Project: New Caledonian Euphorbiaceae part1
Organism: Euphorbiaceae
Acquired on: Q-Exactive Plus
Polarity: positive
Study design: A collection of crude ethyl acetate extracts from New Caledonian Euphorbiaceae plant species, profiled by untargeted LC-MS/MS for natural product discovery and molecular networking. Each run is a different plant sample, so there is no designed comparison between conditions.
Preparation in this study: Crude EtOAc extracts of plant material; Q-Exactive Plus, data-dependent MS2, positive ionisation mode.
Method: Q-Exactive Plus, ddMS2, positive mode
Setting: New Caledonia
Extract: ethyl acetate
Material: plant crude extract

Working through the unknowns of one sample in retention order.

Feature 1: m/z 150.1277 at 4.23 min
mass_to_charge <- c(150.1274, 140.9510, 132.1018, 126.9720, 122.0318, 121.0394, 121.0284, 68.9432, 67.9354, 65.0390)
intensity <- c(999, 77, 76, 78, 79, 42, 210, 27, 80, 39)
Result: Small ions: 65.0390 C5H5+.

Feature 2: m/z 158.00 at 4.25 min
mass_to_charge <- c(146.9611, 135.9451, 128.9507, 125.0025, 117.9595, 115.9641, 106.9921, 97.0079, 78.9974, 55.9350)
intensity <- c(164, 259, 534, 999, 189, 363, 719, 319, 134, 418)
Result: Reads as inorganic or metal-containing ion.

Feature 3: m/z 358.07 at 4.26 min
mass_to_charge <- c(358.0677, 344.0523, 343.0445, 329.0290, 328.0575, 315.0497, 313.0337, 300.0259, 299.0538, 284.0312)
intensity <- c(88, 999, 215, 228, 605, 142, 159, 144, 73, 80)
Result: Probably not a sample metabolite as such: iron adduct ion, FeC14H22O7+.

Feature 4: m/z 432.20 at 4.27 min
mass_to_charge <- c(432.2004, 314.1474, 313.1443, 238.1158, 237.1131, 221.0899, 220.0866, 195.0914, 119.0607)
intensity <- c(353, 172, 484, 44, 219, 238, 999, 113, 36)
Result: [M+H]+ of C27H22N6; best candidate, uncertain: 2-N,2-N,4-N,6-N-tetraphenyl-1,3,5-triazine-2,4,6-triamine, c1ccc(Nc2nc(Nc3ccccc3)nc(N(c3ccccc3)c3ccccc3)n2)cc1. What was isolated is the M+1 isotope of that ion.

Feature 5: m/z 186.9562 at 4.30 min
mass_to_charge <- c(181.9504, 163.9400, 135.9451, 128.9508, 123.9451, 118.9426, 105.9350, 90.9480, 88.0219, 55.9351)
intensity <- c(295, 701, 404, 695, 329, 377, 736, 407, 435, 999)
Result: Reads as inorganic or metal-containing ion.

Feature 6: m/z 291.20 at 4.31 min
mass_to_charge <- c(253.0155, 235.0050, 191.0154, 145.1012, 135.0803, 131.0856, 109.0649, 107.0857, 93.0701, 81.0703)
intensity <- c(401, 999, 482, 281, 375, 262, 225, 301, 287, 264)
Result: Small ions: 81.0703 C6H9+.

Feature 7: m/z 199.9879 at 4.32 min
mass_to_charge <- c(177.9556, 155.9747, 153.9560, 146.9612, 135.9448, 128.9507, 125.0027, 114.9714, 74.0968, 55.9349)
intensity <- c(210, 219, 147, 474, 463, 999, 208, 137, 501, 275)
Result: Probably not a sample metabolite as such: iron adduct ion, FeC5H8N2O3+.

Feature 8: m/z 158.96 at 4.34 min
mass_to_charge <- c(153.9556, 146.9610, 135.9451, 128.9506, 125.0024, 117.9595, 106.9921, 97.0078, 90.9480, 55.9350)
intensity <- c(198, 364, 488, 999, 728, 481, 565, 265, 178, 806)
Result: Reads as inorganic or metal-containing ion.
